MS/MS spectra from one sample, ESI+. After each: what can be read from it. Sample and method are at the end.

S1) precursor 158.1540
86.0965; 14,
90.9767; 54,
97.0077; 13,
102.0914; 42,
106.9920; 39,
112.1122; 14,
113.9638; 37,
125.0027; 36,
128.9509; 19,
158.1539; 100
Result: Composition C9H20NO+; not identified further. Much of the strong signal is not assigned to this ion. RT 244 s.

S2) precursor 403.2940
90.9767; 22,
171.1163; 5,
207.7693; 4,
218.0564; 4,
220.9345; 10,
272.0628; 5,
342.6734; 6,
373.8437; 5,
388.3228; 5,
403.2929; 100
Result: Best ion formula, uncertain: C22H40N2NaO3+. Another ion of the same compound would help confirm this. RT 248 s.

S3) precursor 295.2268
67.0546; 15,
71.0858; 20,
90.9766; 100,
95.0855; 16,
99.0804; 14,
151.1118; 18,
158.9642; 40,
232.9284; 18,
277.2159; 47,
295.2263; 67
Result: Likely formula C18H30O3 ([M+H]+, ion C18H31O3+). RT 246 s.

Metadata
Organism or sample type: Homo sapiens
Mass spectrometer: Q Exactive
Preparation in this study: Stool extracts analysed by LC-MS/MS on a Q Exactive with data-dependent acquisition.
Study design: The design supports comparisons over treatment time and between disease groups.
Run details: material: feces; clinical group: ulcerative colitis; time: week 0
Title: Untargeted Metabolomics Samples UCSD
Tags: untargeted metabolomics, LCMS
